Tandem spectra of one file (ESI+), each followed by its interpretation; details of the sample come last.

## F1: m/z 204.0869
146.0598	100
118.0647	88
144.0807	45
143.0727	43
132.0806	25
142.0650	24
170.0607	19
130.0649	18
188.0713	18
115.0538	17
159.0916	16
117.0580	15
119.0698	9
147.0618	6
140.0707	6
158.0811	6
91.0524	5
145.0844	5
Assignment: Tentative composition C8H14NO5+. The call may need more than this one scan. Some main peaks are unassigned, so the spectrum may be mixed. RT 0.8 min.

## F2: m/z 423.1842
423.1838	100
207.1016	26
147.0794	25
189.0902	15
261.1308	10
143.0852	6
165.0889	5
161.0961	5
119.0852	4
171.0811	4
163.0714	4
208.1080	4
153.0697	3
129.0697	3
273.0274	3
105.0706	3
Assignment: C16H32NaO11+; most likely C16H32O11 as [M+Na]+. No structure assigned. A better scan would help confirm this. RT 1.0 min.
Annotated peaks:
105.0706 C8H9+
119.0852 C9H11+
129.0697 C10H9+
143.0852 C11H11+
147.0794 C10H11O+
153.0697 C12H9+
161.0961 C11H13O+
165.0889 C8H14NaO2+
171.0811 C12H11O+
189.0902 C12H13O2+
207.1016 C12H15O3+
261.1308 C10H22NaO6+
423.1838 C16H32NaO11+ (precursor)

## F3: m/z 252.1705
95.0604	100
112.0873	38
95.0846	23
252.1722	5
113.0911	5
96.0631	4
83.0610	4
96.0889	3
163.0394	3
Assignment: Low-mass fragments fit 95.0604 C5H7N2+. Formula candidates: C13H22N3O2+ (59% of fragment height). RT 1.0 min.

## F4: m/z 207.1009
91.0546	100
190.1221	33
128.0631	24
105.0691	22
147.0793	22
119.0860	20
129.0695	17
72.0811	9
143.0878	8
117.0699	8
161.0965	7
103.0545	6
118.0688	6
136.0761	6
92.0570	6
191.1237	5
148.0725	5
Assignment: Tentative composition C12H15O3+. The call may need more than this one scan. RT 1.1 min.
Annotated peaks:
91.0546 C7H7+
103.0545 C8H7+
105.0691 C8H9+
117.0699 C9H9+
119.0860 C9H11+
129.0695 C10H9+
147.0793 C10H11O+
161.0965 C11H13O+

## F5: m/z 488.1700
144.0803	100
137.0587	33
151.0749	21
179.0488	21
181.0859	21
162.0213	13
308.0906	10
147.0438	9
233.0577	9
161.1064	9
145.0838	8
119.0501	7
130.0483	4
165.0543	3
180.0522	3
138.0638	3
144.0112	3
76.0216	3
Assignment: C20H30N3O9S+; most likely C20H29N3O9S as [M+H]+. No structure assigned. Likely class: Carboxylic acids and derivatives. A better scan would help confirm this. RT 1.2 min.
Candidates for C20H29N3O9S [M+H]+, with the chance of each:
COc1cc(C(CCO)SCC(NC(=O)CCC(N)C(=O)O)C(=O)NCC(=O)O)ccc1O (in silico) 16%
COc1cc(CC(CO)SCC(NC(=O)CCC(N)C(=O)O)C(=O)NCC(=O)O)ccc1O 5%
none of these 79%
Annotated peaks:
137.0587 C8H9O2+
144.0803 C10H10N+
147.0438 C9H7O2+
151.0749 C9H11O2+
161.1064 C10H13N2+
162.0213 C5H8NO3S+
181.0859 C10H13O3+

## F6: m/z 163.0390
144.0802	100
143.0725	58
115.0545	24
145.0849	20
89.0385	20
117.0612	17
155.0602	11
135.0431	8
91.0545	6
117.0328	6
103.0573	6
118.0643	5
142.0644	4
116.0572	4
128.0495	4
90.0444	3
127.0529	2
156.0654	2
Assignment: Tentative composition C9H7O3+. Some main peaks are unassigned, so the spectrum may be mixed. RT 1.3 min.

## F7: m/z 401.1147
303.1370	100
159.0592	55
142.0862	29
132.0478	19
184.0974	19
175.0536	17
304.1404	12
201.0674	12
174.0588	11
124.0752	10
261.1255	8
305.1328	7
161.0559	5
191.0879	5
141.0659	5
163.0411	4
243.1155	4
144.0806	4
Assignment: [M+H]+ of C13H25N2O8PS; best candidate, uncertain: S-acetylphosphopantotheine, CC(=O)SCCNC(=O)CCNC(=O)C(O)C(C)(C)COP(=O)(O)O. Likely class: Carboxylic acids and derivatives. RT 1.4 min.
Candidates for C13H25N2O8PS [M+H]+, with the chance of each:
S-acetylphosphopantotheine, CC(=O)SCCNC(=O)CCNC(=O)C(O)C(C)(C)COP(=O)(O)O 68%
none of these 32%
Annotated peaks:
124.0752 C7H10NO+
132.0478 C5H10NOS+
141.0659 C6H9N2O2+
142.0862 C7H12NO2+
159.0592 C6H11N2OS+
161.0559 C5H9N2O4+
174.0588 C7H12NO2S+
175.0536 C6H11N2O2S+
184.0974 C9H14NO3+
191.0879 C12H15S+
201.0674 C9H14O3P+
303.1370 C13H23N2O4S+

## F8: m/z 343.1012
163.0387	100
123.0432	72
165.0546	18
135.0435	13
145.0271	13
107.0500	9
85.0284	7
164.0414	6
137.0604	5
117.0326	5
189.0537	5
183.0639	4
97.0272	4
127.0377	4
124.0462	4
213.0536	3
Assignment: C15H19O9+; most likely C15H18O9 as [M+H]+. No structure assigned. RT 1.4 min.
Candidates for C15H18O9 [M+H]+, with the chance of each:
Caffeic acid hexoside, O=C(C=Cc1ccc(O)c(O)c1)OC1OC(CO)C(O)C(O)C1O 13%
none of these 87%
Annotated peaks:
85.0284 C4H5O2+
107.0500 C7H7O+
117.0326 C8H5O+
123.0432 C7H7O2+
135.0435 C8H7O2+
137.0604 C8H9O2+
163.0387 C9H7O3+
165.0546 C9H9O3+
189.0537 C11H9O3+

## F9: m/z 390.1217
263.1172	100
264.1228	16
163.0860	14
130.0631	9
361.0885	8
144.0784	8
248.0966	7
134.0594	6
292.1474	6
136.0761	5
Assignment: Formula candidates: C19H21ClN3O4+ (77% of fragment height). RT 1.5 min.

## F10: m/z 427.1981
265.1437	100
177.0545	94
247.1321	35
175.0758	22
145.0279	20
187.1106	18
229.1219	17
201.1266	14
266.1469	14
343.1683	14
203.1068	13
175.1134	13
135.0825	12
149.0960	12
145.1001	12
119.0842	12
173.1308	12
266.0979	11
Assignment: Tentative composition C21H31O9+. A better scan would help confirm this. RT 1.9 min.
Annotated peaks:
145.0279 C9H5O2+
145.1001 C11H13+
149.0960 C10H13O+
175.0758 C11H11O2+
177.0545 C10H9O3+
187.1106 C13H15O+
201.1266 C14H17O+
203.1068 C13H15O2+
229.1219 C15H17O2+
247.1321 C15H19O3+
265.1437 C15H21O4+

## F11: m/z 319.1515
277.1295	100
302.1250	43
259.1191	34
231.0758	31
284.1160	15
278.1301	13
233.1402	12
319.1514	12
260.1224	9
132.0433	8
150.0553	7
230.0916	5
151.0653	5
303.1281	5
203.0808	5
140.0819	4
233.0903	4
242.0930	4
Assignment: Tentative composition C14H19N6O3+. RT 2.0 min.
Annotated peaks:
140.0819 C6H10N3O+
150.0553 C8H8NO2+
203.0808 C11H11N2O2+
230.0916 C12H12N3O2+
231.0758 C12H11N2O3+
233.1402 C12H17N4O+
242.0930 C13H12N3O2+
259.1191 C13H15N4O2+
277.1295 C13H17N4O3+
302.1250 C14H16N5O3+
319.1514 C14H19N6O3+ (precursor)

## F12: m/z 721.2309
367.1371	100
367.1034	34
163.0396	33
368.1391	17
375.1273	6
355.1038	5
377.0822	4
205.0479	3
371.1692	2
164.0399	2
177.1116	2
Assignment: C32H42NaO17+; most likely C32H42O17 as [M+Na]+. No structure assigned. A better scan would help confirm this. RT 2.1 min.
Annotated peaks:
163.0396 C9H7O3+
367.1034 C17H19O9+
377.0822 C25H13O4+

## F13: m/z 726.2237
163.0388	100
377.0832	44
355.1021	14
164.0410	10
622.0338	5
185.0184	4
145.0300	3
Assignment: [2M+NH4]+ of C16H18O9; best candidate, uncertain: Chlorogenic Acid, O=C(C=Cc1ccc(O)c(O)c1)OC1CC(O)(C(=O)O)CC(O)C1O. This ion alone may not settle the call. RT 2.3 min.
Annotated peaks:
163.0388 C9H7O3+
355.1021 C16H19O9+

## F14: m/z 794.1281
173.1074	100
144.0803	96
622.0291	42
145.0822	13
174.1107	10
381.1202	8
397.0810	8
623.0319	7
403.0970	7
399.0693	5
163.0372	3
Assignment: Low-mass fragments fit 173.1074 C11H13N2+, 144.0803 C10H10N+. RT 2.4 min.

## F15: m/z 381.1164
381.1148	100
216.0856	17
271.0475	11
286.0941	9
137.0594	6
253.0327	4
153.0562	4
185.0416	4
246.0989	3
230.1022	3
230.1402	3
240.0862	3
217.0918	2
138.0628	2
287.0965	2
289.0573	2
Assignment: Composition C16H22NaO9+; not identified further. This ion alone may not settle the call. RT 2.4 min.

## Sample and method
Source given for the study: food metagenome
Acquired on: maXis
Preparation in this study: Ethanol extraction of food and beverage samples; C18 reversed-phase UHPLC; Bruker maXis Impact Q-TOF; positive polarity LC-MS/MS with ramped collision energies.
Extract: ethanol
Material: food and beverage
Method: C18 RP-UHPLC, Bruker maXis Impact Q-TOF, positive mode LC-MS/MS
Study: Global Foodomics dataset 3500
Repository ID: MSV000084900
